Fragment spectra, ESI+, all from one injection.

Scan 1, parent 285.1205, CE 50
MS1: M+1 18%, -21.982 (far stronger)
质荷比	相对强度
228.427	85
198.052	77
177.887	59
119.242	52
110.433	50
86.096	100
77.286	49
The ion is C14H18N2NaO3+. Another ion of the same compound would help confirm this. Much of the strong signal is not assigned to this ion. It comes off at 3.2 min.

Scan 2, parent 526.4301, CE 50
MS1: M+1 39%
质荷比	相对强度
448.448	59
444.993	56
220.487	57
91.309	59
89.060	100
Tentative composition C27H60NO8+. This scan alone may not settle the call. Much of the strong signal is not assigned to this ion. It comes off at 3.2 min.

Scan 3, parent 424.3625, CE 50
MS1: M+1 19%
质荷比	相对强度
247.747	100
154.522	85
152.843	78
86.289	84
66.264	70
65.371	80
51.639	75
Tentative composition C22H50NO6+. This scan alone may not settle the call. Much of the strong signal is not assigned to this ion. It comes off at 3.2 min.

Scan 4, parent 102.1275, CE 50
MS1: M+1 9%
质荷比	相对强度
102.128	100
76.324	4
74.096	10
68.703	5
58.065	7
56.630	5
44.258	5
Likely formula C6H15N ([M+H]+, ion C6H16N+). It comes off at 3.2 min.

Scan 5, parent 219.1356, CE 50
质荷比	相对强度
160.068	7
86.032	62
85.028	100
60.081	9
Fragments with one fitting formula: 85.028 C4H5O2+, 60.081 C3H10N+. Often a marker: 85.028 (the acylcarnitine marker); isomers are possible. No confident formula. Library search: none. The spectrum may be mixed. It comes off at 3.2 min.

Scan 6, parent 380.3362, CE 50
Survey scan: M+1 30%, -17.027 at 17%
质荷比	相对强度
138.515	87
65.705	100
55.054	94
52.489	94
Tentative composition C20H46NO5+. This scan alone may not settle the call. Much of the strong signal is not assigned to this ion. It comes off at 3.2 min.

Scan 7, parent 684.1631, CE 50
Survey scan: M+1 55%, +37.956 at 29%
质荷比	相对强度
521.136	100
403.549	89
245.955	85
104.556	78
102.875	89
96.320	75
Likely siloxane background ion. This scan alone may not settle the call. Confidence 0.93. It comes off at 3.2 min.

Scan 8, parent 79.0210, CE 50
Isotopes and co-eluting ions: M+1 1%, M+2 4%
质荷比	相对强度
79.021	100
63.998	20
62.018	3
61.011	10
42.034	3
[M+H]+ of C2H6OS, probably Dimethyl sulfoxide, C[S+](C)[O-]. Confidence 0.90. It comes off at 3.2 min.
Peak assignments: 79.021 precursor; 61.011 C2H5S+
Candidates for C2H6OS [M+H]+, with the chance of each: Dimethyl sulfoxide, C[S+](C)[O-], p=90%; not listed, p=10%

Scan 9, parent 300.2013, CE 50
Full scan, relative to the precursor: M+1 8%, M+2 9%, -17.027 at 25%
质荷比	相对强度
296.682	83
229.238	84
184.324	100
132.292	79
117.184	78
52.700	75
The ion is C12H30NO7+. This scan alone may not settle the call. Much of the strong signal is not assigned to this ion. It comes off at 3.3 min.

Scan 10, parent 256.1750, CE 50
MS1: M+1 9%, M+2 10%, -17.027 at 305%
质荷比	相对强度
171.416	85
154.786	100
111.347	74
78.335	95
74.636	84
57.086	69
The ion is C10H26NO6+. Another ion of the same compound would help confirm this. Much of the strong signal is not assigned to this ion. It comes off at 3.2 min.

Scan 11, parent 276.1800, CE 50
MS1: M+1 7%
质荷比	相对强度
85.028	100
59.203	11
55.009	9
The ion is C13H26NO5+. Confidence 0.98. It comes off at 3.2 min.
Peak assignments: 85.028 C4H5O2+

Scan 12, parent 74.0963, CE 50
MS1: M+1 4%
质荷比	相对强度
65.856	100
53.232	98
The ion is C4H12N+. This scan alone may not settle the call. Much of the strong signal is not assigned to this ion. It comes off at 3.2 min.

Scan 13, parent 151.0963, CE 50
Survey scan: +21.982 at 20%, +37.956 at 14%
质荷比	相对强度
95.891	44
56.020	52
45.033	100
Likely formula C6H14O4 ([M+H]+, ion C6H15O4+). Confidence 0.80. It comes off at 3.2 min.
Peak assignments: 45.033 C2H5O+
Candidates for C6H14O4 [M+H]+, with the chance of each: Triethylene glycol, OCCOCCOCCO, p=35%; 2,4-dimethoxybutane-1,3-diol, COCC(O)C(CO)OC, p=4%; not listed, p=61%

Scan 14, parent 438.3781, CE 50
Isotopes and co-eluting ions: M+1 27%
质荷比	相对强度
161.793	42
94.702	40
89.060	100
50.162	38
Tentative composition C23H52NO6+. This scan alone may not settle the call. Much of the strong signal is not assigned to this ion. It comes off at 3.2 min.

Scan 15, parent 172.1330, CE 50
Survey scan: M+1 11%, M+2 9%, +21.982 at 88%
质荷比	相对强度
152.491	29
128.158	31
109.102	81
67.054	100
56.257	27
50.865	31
The ion is C9H18NO2+. Confidence 0.99. It comes off at 3.3 min.
Peak assignments: 109.102 C8H13+; 67.054 C5H7+

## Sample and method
Organism or sample type: Homo sapiens (uninfected)
Mass spectrometer: Thermo Orbitrap Exploris 240
Material: red blood cells
Dose: 41 µM
Health: uninfected
Time: 8 h
This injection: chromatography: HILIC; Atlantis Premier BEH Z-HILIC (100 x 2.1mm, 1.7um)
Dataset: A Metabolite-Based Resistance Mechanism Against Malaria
